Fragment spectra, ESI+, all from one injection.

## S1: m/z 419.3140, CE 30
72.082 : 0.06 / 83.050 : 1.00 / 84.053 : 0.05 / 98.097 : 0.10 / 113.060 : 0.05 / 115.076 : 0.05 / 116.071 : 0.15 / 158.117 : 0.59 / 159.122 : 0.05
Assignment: Ion formula C26H43O4+; adduct and structure open. A better scan would help confirm this. Confidence 0.92. Elutes at 13.0 min.
Ranked candidates for C26H42O4 [M+H]+: Diisononyl phthalate, CC(C)CCCCCCOC(=O)c1ccccc1C(=O)OCCCCCCC(C)C 0.07; Octyl decyl phthalate, CCCCCCCCCCOC(=O)c1ccccc1C(=O)OCCCCCCCC 0.03; Maxacalcitol, C=C1C(=CC=C2CCCC3(C)C2CCC3C(C)OCCC(C)(C)O)CC(O)CC1O 0.03; none of these 0.87
Peaks: 83.050 = C5H7O+; 113.060 = C6H9O2+; 115.076 = C6H11O2+

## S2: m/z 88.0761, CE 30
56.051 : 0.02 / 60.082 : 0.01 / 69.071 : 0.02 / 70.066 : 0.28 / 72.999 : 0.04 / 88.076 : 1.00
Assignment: Ion formula C4H10NO+; adduct and structure open. Confidence 0.92. Elutes at 13.0 min.
Ranked candidates: Diethanolamine, OCCNCCO as [M+H-H2O]+ 0.28; 1,2-dimethylaziridin-2-ol, CN1CC1(C)O as [M+H]+ 0.05; 2-(1-Aziridinyl)ethanol, OCCN1CC1 as [M+H]+ 0.04; none of these 0.63
Peaks: 56.051 = C3H6N+ (loss of CH4O); 60.082 = C3H10N+ (loss of CO); 70.066 = C4H8N+ (loss of H2O); 88.076 = precursor

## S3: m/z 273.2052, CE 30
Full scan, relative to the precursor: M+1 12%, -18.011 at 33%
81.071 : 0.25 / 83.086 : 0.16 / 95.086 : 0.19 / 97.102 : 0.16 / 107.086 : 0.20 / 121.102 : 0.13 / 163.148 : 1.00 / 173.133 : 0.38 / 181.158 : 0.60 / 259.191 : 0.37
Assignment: Ion C15H29O4+, likely [M+H]+ of C15H28O4; structure open. Likely class: Fatty Acyls. Confidence 0.98. Elutes at 12.9 min.
Ranked candidates for C15H28O4 [M+H]+: Dimethyl brassylate, COC(=O)CCCCCCCCCCCC(=O)OC 0.15; none of these 0.85
Peaks: 81.071 = C6H9+ (loss of C9H20O4); 83.086 = C6H11+ (loss of C9H18O4); 95.086 = C7H11+ (loss of C8H18O4); 97.102 = C7H13+ (loss of C8H16O4); 107.086 = C8H11+ (loss of C7H18O4); 121.102 = C9H13+ (loss of C6H16O4); 163.148 = C12H19+ (loss of C3H10O4); 173.133 = C13H17+ (loss of C2H12O4); 259.191 = C14H27O4+ (loss of CH2)

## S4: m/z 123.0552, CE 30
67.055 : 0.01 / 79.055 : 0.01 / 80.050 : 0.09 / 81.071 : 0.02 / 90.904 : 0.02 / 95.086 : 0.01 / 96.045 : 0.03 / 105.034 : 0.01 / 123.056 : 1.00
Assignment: Likely Nicotinamide, NC(=O)c1cccnc1 (C6H6N2O, [M+H]+). Likely class: Pyridines and derivatives. Confidence 0.88. Elutes at 13.1 min.
Ranked candidates for C6H6N2O [M+H]+: Nicotinamide, NC(=O)c1cccnc1 0.88; Isonicotinamide, NC(=O)c1ccncc1 0.06; none of these 0.06
Peaks: 67.055 = C5H7+ (loss of CN2O); 80.050 = C5H6N+ (loss of HNCO); 96.045 = C5H6NO+ (loss of HCN); 123.056 = precursor

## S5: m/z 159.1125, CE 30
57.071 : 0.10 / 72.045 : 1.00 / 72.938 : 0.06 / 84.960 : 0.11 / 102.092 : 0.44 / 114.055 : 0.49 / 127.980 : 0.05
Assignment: Tentatively N,N-dimethylmorpholine-4-carboxamide, CN(C)C(=O)N1CCOCC1 (C7H14N2O2, [M+H]+). Confidence 0.54. Elutes at 12.9 min.
Ranked candidates for C7H14N2O2 [M+H]+: N,N-dimethylmorpholine-4-carboxamide, CN(C)C(=O)N1CCOCC1 0.54; none of these 0.46
Peaks: 57.071 = C4H9+ (loss of C3H6N2O2); 72.045 = C3H6NO+ (loss of C4H9NO); 102.092 = C5H12NO+ (loss of C2H3NO); 114.055 = C5H8NO2+ (loss of C2H7N)

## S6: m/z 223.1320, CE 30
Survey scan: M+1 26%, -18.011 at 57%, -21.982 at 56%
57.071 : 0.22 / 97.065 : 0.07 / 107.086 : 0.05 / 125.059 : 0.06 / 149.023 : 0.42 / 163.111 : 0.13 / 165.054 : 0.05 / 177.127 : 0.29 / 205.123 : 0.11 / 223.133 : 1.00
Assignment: Ion C13H19O3+, likely [M+H]+ of C13H18O3; structure open. Elutes at 12.9 min.

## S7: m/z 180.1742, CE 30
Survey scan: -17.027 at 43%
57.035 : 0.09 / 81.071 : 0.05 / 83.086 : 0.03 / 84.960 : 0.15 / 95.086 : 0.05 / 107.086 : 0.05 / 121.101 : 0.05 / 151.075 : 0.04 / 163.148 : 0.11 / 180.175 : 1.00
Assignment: Ion formula C12H22N+; adduct and structure open. Possibly formed in the source. Confidence 1.00. Elutes at 12.9 min.
Peaks: 81.071 = C6H9+ (loss of C6H13N); 83.086 = C6H11+ (loss of C6H11N); 95.086 = C7H11+ (loss of C5H11N); 107.086 = C8H11+ (loss of C4H11N); 121.101 = C9H13+ (loss of C3H9N); 163.148 = C12H19+ (loss of NH3); 180.175 = precursor

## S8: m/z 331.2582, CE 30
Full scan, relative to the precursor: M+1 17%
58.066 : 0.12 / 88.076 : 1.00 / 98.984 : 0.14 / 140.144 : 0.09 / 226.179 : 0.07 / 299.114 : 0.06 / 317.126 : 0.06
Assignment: Candidate ion formulas, none certain: C17H35N2O4+ (score 0.60, explains 39%). The first would be C17H34N2O4 as [M+H]+. Under C17H35N2O4+: fragment formulas: 140.144 C9H18N+, 88.076 C4H10NO+, 58.066 C3H8N+. Elutes at 12.9 min.

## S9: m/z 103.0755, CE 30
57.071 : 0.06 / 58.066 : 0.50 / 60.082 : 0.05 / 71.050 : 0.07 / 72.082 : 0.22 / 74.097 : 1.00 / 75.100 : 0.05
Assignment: Best ion formula, uncertain: C5H11O2+. Elutes at 13.1 min.

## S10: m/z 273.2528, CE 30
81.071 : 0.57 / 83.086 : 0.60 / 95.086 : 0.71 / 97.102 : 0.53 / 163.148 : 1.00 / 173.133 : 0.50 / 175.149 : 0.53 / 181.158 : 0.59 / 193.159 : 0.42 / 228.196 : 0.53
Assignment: Losses from the precursor: C2H7N to 228.196. By mass alone: 97.102 C7H13+, 83.086 C6H11+. Elutes at 13.0 min.

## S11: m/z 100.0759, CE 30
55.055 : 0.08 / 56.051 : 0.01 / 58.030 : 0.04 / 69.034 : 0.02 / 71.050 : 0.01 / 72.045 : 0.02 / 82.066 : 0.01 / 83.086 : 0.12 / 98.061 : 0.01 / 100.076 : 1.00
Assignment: Best ion formula, uncertain: C5H10NO+. Confidence 0.85. Elutes at 13.0 min.
Peaks: 55.055 = C4H7+ (loss of CH3NO); 56.051 = C3H6N+ (loss of C2H4O); 58.030 = C2H4NO+ (loss of C3H6); 69.034 = C4H5O+ (loss of CH5N); 71.050 = C4H7O+ (loss of CH3N); 72.045 = C3H6NO+ (loss of C2H4); 82.066 = C5H8N+ (loss of H2O); 100.076 = precursor

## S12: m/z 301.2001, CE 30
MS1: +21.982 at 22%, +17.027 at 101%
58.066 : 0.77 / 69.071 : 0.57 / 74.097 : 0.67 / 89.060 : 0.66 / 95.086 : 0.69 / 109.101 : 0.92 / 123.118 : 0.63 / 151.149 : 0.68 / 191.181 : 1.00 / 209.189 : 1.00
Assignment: Ion C16H29O5+, likely [M+H]+ of C16H28O5; structure open. Confidence 0.76. Elutes at 13.0 min.
Peaks: 69.071 = C5H9+; 89.060 = C4H9O2+; 95.086 = C7H11+; 109.101 = C8H13+ (loss of C8H16O5); 123.118 = C9H15+ (loss of C7H14O5); 151.149 = C11H19+ (loss of C5H10O5); 191.181 = C14H23+ (loss of C2H6O5)

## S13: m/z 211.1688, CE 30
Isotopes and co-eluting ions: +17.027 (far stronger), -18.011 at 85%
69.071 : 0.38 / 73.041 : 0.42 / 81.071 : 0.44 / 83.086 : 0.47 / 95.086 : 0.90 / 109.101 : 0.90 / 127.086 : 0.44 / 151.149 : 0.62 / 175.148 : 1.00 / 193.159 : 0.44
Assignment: Ion C13H23O2+, likely [M+H]+ of C13H22O2; structure open. Confidence 0.79. Elutes at 13.1 min.
Peaks: 69.071 = C5H9+ (loss of C8H14O2); 81.071 = C6H9+ (loss of C7H14O2); 83.086 = C6H11+ (loss of C7H12O2); 95.086 = C7H11+ (loss of C6H12O2); 109.101 = C8H13+ (loss of C5H10O2); 151.149 = C11H19+ (loss of C2H4O2); 175.148 = C13H19+ (loss of 2 H2O); 193.159 = C13H21O+ (loss of H2O)

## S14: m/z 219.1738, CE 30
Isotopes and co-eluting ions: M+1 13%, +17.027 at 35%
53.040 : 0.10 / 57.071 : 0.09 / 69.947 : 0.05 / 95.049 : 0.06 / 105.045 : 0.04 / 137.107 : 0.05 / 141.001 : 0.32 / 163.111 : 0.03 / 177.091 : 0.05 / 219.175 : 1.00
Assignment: Best ion formula, uncertain: C15H23O+. Elutes at 13.0 min.

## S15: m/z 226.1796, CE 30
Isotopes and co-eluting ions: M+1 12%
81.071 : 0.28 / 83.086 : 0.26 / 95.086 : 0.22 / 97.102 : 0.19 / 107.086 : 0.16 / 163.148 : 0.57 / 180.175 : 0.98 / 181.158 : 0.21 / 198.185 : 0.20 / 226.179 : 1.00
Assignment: Losses from the precursor: CH2O2 to 180.175. By mass alone: 163.148 C12H19+, 107.086 C8H11+, 97.102 C7H13+, 95.086 C7H11+, 83.086 C6H11+, 81.071 C6H9+. Elutes at 13.0 min.

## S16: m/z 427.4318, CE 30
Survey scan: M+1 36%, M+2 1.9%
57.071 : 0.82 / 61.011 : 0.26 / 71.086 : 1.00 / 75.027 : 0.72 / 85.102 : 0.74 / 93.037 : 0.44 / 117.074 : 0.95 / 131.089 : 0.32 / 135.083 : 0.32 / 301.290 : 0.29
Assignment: By mass alone: 85.102 C6H13+, 71.086 C5H11+. Elutes at 13.0 min.

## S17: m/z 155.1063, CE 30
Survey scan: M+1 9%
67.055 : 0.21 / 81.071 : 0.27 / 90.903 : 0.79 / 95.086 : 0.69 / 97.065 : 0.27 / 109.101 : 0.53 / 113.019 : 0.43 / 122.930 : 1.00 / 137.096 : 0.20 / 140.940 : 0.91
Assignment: Ion C9H15O2+, likely [M+H]+ of C9H14O2; structure open. Elutes at 13.0 min.

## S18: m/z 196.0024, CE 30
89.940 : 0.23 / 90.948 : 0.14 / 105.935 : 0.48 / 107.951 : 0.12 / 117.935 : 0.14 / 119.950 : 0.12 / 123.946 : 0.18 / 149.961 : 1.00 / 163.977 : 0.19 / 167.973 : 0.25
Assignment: Reads as inorganic or metal-containing ion. Confidence 0.80. Elutes at 12.9 min.

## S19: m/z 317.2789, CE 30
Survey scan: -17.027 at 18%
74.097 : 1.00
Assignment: Best ion formula, uncertain: C17H37N2O3+. Confidence 0.65. Elutes at 12.9 min.
Peaks: 74.097 = C4H12N+

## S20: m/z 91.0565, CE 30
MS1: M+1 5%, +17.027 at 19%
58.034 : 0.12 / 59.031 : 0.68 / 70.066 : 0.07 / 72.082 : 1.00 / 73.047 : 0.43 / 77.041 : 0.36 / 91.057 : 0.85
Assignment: Losses from the precursor: H2O to 73.047, CH4O to 59.031. Elutes at 12.9 min.

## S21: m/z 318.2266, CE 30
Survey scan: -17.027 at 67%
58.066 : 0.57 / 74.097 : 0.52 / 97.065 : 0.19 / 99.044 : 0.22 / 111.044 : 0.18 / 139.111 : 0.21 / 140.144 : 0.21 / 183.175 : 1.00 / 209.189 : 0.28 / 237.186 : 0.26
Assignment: Best ion formula, uncertain: C16H32NO5+. Confidence 0.63. Elutes at 13.0 min.
Peaks: 97.065 = C6H9O+; 99.044 = C5H7O2+; 111.044 = C6H7O2+; 183.175 = C12H23O+ (loss of C4H9NO4); 237.186 = C15H25O2+ (loss of CH7NO3)

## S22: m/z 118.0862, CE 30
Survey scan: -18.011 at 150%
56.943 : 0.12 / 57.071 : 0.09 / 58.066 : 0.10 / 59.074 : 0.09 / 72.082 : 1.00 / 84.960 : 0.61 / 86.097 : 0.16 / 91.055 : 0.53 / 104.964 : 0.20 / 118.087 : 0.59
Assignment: Ion formula C5H12NO2+; adduct and structure open. Elutes at 13.0 min.

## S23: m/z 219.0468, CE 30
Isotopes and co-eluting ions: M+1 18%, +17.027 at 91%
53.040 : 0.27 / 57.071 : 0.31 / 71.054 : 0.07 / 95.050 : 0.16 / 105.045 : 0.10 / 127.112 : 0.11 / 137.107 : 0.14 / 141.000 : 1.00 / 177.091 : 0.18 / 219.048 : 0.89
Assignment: Best ion formula, uncertain: C12H11O2S+. Another ion of the same compound would help confirm this. Confidence 0.69. Elutes at 12.9 min.
Peaks: 53.040 = C4H5+ (loss of C8H6O2S); 95.050 = C6H7O+ (loss of C6H4OS); 141.000 = C6H5O2S+ (loss of C6H6); 219.048 = precursor

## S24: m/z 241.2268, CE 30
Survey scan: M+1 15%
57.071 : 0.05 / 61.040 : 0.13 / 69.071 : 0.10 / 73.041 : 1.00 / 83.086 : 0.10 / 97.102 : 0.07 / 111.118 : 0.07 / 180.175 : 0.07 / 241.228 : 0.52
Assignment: Ion C14H29N2O+, likely [M+H]+ of C14H28N2O; structure open. Confidence 0.88. Elutes at 13.0 min.
Ranked candidates for C14H28N2O [M+H]+: 4-undecylimidazolidin-2-one, CCCCCCCCCCCC1CNC(=O)N1 0.08; 5,5-dipentyl-1,3-diazinan-2-one, CCCCCC1(CCCCC)CNC(=O)NC1 0.07; 4,5,6-tri(propan-2-yl)-1,3-diazepan-2-one, CC(C)C1CNC(=O)NC(C(C)C)C1C(C)C 0.04; CCCCCC1(CCCCC)CCNC(=O)N1 (in silico) 0.03; none of these 0.78
Peaks: 57.071 = C4H9+ (loss of C10H20N2O); 69.071 = C5H9+ (loss of C9H20N2O); 73.041 = C2H5N2O+ (loss of C12H24); 83.086 = C6H11+ (loss of C8H18N2O); 97.102 = C7H13+ (loss of C7H16N2O); 111.118 = C8H15+ (loss of C6H14N2O); 180.175 = C12H22N+ (loss of C2H7NO); 241.228 = precursor

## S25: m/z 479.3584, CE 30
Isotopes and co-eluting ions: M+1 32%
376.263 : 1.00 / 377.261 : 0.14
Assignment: Candidate ion formulas, none certain: C26H47N4O4+ (score 0.21, explains 49%). Elutes at 12.9 min.

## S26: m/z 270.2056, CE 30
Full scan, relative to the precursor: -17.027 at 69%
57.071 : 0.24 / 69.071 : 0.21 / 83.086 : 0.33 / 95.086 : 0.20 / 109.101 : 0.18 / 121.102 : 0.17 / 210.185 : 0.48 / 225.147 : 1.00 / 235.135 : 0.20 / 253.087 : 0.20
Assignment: Best ion formula, uncertain: C15H28NO3+. Another ion of the same compound would help confirm this. Elutes at 13.1 min.

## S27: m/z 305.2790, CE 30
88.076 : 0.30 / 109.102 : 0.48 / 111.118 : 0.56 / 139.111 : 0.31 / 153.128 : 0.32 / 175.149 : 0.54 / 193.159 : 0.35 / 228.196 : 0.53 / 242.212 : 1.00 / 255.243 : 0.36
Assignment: Candidate ion formulas, none certain: C16H37N2O3+ (score 0.51, explains 56%). The first would be C16H36N2O3 as [M+H]+. Under C16H37N2O3+: fragments: 255.243 C15H31N2O+, 242.212 C14H28NO2+, 228.196 C13H26NO2+, 153.128 C10H17O+, 111.118 C8H15+, 109.102 C8H13+, 88.076 C4H10NO+. Elutes at 13.0 min.

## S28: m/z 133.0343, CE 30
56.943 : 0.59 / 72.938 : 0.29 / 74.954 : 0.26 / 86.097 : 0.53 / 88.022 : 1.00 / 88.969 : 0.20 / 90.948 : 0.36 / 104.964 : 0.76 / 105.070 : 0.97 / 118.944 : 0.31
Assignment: Not annotated. Elutes at 13.0 min.

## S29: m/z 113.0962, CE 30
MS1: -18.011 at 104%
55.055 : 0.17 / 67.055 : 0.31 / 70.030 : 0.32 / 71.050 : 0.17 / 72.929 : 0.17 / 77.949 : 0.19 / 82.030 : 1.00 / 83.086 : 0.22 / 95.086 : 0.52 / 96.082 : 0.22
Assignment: Ion C7H13O+, likely [M+H]+ of C7H12O; structure open. Elutes at 12.9 min.

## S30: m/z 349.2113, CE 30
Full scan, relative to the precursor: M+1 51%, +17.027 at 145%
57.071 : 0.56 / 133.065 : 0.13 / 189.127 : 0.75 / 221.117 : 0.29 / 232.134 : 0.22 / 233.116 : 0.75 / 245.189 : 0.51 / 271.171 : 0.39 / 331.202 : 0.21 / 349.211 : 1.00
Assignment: Losses from the precursor: H2O to 331.202. Elutes at 12.9 min.

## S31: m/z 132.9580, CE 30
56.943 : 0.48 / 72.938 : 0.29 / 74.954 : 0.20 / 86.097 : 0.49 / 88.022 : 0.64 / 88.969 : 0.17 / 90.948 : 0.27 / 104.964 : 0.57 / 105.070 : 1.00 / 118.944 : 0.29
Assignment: Reads as inorganic or metal-containing ion. A better scan would help confirm this. Confidence 0.78. The spectrum may be mixed. Elutes at 13.0 min.

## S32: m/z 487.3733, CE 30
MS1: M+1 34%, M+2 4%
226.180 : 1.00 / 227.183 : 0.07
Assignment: Best ion formula, uncertain: C26H51N2O6+. Another ion of the same compound would help confirm this. Elutes at 12.9 min.

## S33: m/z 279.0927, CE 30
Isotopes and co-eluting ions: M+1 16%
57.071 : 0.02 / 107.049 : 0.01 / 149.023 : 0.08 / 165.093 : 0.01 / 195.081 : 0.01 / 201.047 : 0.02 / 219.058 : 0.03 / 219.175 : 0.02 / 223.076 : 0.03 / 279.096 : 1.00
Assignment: Best ion formula, uncertain: C18H16OP+. Elutes at 13.1 min.

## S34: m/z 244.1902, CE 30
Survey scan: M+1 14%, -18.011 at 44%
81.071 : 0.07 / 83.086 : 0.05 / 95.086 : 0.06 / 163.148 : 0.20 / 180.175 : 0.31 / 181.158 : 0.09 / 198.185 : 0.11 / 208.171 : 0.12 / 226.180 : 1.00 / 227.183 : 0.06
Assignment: Ion C13H26NO3+, likely [M+H]+ of C13H25NO3; structure open. Elutes at 13.0 min.

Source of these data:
Sample origin: Homo sapiens
Mass spectrometer: Agilent 6545 QTOF
Extract: 80% methanol
Genotype: KDM2B knockdown (shKDM2B)
Strain: MDA-MB-231
Material: breast cancer cells
Sample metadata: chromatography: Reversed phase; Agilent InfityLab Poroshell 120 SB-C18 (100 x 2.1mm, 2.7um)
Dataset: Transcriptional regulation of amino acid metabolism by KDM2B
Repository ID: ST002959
